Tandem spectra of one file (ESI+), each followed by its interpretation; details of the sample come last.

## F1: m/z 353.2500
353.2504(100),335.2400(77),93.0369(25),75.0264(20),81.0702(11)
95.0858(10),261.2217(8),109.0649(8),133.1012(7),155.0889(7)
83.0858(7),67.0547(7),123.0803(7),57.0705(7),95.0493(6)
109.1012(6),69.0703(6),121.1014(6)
Neutral losses: H2O to 335.2400. Tentative formulas, best first: C21H37O2S+, score 0.89. If C21H37O2S+: peaks explained: 335.2400 C21H35OS+, 261.2217 C18H29O+, 155.0889 C9H15S+, 133.1012 C10H13+, 123.0803 C8H11O+, 121.1014 C9H13+, 109.1012 C8H13+, 109.0649 C7H9O+, 95.0858 C7H11+, 95.0493 C6H7O+, 93.0369 C3H9OS+, 83.0858 C6H11+, 81.0702 C6H9+, 75.0264 C3H7S+, 69.0703 C5H9+, 67.0547 C5H7+, 57.0705 C4H9+. Retention time: 14.7 min.

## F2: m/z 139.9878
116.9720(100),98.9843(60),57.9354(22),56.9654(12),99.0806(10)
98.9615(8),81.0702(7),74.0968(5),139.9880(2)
Reads as inorganic or metal-containing ion. Retention time: 14.7 min.

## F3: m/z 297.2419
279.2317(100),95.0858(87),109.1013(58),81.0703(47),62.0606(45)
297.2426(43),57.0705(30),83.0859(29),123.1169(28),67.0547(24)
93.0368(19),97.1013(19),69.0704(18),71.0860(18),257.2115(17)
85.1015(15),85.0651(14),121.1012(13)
A weak lead: FA 18:2;O, C18H32O3, [M+H]+. Retention time: 14.7 min.
Annotated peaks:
m/z 57.0705 C4H9+
m/z 67.0547 C5H7+
m/z 69.0704 C5H9+
m/z 71.0860 C5H11+
m/z 81.0703 C6H9+
m/z 83.0859 C6H11+
m/z 85.0651 C5H9O+
m/z 85.1015 C6H13+
m/z 95.0858 C7H11+
m/z 97.1013 C7H13+
m/z 109.1013 C8H13+
m/z 121.1012 C9H13+
m/z 123.1169 C9H15+
m/z 257.2115 C15H29O3+ (C3H4 lost)
m/z 279.2317 C18H31O2+ (H2O lost)
m/z 297.2426 C18H33O3+ (precursor)

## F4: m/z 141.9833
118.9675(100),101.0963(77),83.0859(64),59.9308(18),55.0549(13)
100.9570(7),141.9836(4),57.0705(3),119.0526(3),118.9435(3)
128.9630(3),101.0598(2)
Reads as inorganic or metal-containing ion. Retention time: 14.7 min.

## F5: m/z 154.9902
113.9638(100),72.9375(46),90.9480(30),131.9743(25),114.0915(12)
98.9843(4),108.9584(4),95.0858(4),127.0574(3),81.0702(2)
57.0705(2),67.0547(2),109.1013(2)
Reads as inorganic or metal-containing ion. Retention time: 14.8 min.

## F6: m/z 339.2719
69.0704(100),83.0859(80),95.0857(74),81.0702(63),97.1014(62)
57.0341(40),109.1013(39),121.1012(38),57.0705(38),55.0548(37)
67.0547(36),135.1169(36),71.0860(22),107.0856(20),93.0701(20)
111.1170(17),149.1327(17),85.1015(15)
Tentative formulas, best first: C21H39OS+, score 0.77. If C21H39OS+: peaks explained: 149.1327 C11H17+, 135.1169 C10H15+, 121.1012 C9H13+, 111.1170 C8H15+, 109.1013 C8H13+, 107.0856 C8H11+, 97.1014 C7H13+, 95.0857 C7H11+, 93.0701 C7H9+, 85.1015 C6H13+, 83.0859 C6H11+, 81.0702 C6H9+, 71.0860 C5H11+, 69.0704 C5H9+, 67.0547 C5H7+, 57.0705 C4H9+, 57.0341 C3H5O+, 55.0548 C4H7+. Retention time: 14.8 min.

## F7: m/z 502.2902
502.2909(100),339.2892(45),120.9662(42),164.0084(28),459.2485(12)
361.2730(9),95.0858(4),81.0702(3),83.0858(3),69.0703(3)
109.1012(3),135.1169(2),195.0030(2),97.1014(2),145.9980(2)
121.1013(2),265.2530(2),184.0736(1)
Likely formula C23H46NO7P ([M+Na]+, ion C23H46NNaO7P+). Retention time: 14.8 min.
Annotated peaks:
m/z 69.0703 C5H9+
m/z 81.0702 C6H9+
m/z 83.0858 C6H11+
m/z 95.0858 C7H11+
m/z 97.1014 C7H13+
m/z 109.1012 C8H13+
m/z 121.1013 C9H13+
m/z 135.1169 C10H15+
m/z 145.9980 C2H6NNaO3P+
m/z 164.0084 C2H8NNaO4P+
m/z 195.0030 C3H9NaO6P+
m/z 339.2892 C21H39O3+
m/z 361.2730 C21H38NaO3+
m/z 459.2485 C21H41NaO7P+ (C2H5N lost)
m/z 502.2909 C23H46NNaO7P+ (precursor)

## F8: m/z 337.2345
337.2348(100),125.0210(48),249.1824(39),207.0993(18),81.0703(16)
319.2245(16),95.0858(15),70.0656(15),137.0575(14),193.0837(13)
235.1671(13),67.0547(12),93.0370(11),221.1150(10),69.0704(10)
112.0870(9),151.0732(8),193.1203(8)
Neutral losses: H2O to 319.2245. Low-mass fragments fit 112.0870 C5H10N3+, 95.0858 C7H11+, 81.0703 C6H9+, 70.0656 C4H8N+, 69.0704 C5H9+, 67.0547 C5H7+. Commonly read as 70.0656 (proline immonium), though other structures fit. Retention time: 14.8 min.

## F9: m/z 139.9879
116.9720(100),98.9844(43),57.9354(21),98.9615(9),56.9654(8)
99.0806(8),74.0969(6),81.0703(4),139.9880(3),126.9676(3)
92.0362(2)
Reads as inorganic or metal-containing ion. Retention time: 14.8 min.

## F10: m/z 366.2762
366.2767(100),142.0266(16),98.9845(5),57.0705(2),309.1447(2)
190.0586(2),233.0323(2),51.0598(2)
Ion formula probably C18H41NO4P+. Retention time: 14.8 min.
Annotated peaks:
m/z 57.0705 C4H9+
m/z 98.9845 H4O4P+
m/z 142.0266 C2H9NO4P+
m/z 366.2767 C18H41NO4P+ (precursor)
Candidates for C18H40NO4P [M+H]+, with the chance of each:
1-aminoethyl dioctyl phosphate, CCCCCCCCOP(=O)(OCCCCCCCC)OC(C)N 17%
1-aminoethyl bis(2-ethylhexyl) phosphate, CCCCC(CC)COP(=O)(OCC(CC)CCCC)OC(C)N 11%
(2-amino-1-hydroxyethyl)-hexadecoxyphosphinic acid, CCCCCCCCCCCCCCCCOP(=O)(O)C(O)CN 7%
2-aminoethyl hexadecan-2-yl hydrogen phosphate, CCCCCCCCCCCCCCC(C)OP(=O)(O)OCCN 4%
2-aminoethyl hexadecyl hydrogen phosphate, CCCCCCCCCCCCCCCCOP(=O)(O)OCCN 3%
something else 58%

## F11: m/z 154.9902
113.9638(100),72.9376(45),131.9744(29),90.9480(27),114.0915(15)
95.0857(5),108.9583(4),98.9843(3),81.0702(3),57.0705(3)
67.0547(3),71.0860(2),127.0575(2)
Reads as inorganic or metal-containing ion. Retention time: 14.8 min.

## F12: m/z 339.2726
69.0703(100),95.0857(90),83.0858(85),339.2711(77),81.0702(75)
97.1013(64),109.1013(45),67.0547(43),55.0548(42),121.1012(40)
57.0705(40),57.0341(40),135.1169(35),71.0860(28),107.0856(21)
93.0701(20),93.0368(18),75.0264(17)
Tentative formulas, best first: C21H39OS+, score 0.65. If C21H39OS+: peaks explained: 135.1169 C10H15+, 121.1012 C9H13+, 109.1013 C8H13+, 107.0856 C8H11+, 97.1013 C7H13+, 95.0857 C7H11+, 93.0701 C7H9+, 93.0368 C3H9OS+, 83.0858 C6H11+, 81.0702 C6H9+, 75.0264 C3H7S+, 71.0860 C5H11+, 69.0703 C5H9+, 67.0547 C5H7+, 57.0705 C4H9+, 57.0341 C3H5O+, 55.0548 C4H7+. Retention time: 14.8 min.

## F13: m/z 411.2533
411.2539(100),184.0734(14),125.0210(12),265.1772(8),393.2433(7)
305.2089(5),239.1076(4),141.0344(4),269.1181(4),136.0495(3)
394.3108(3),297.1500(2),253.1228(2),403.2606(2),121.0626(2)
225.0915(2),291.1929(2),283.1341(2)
Neutral losses: H2O to 393.2433. Retention time: 14.9 min.

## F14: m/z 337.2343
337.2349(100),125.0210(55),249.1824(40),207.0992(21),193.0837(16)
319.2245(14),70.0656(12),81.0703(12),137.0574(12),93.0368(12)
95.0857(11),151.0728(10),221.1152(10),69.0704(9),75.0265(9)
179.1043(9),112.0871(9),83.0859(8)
Neutral losses: H2O to 319.2245. Low-mass fragments fit 112.0871 C5H10N3+, 95.0857 C7H11+, 83.0859 C6H11+, 81.0703 C6H9+, 70.0656 C4H8N+, 69.0704 C5H9+. Commonly read as 70.0656 (proline immonium), though other structures fit. Retention time: 14.9 min.

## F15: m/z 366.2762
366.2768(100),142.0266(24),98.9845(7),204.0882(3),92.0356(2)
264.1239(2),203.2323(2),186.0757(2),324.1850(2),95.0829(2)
Ion formula probably C18H41NO4P+. Retention time: 14.9 min.
Annotated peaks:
m/z 98.9845 H4O4P+
m/z 142.0266 C2H9NO4P+
m/z 366.2768 C18H41NO4P+ (precursor)
Candidates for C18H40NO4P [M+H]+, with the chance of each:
(2-amino-1-hydroxyethyl)-hexadecoxyphosphinic acid, CCCCCCCCCCCCCCCCOP(=O)(O)C(O)CN 22%
(2-amino-1-hydroxyethyl)-hexadecan-2-yloxyphosphinic acid, CCCCCCCCCCCCCCC(C)OP(=O)(O)C(O)CN 9%
1-aminoethyl bis(2-ethylhexyl) phosphate, CCCCC(CC)COP(=O)(OCC(CC)CCCC)OC(C)N 7%
1-aminoethyl dioctyl phosphate, CCCCCCCCOP(=O)(OCCCCCCCC)OC(C)N 5%
2-aminoethyl hexadecan-2-yl hydrogen phosphate, CCCCCCCCCCCCCCC(C)OP(=O)(O)OCCN 5%
something else 52%

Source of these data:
Organism: Caenorhabditis elegans
Acquired on: Q Exactive HF
Sample metadata: method: positive mode, MS2 top10; genotype: wild type; material: worm body (endo-metabolome); strain: N2 (wild type)
Dataset: Serotonin biosynthesis and metabolism in C. elegans
Keywords: metabolomics, C. elegans, serotonin, tryptophan hydroxylase, phenylalanine hydroxylase, biosynthesis
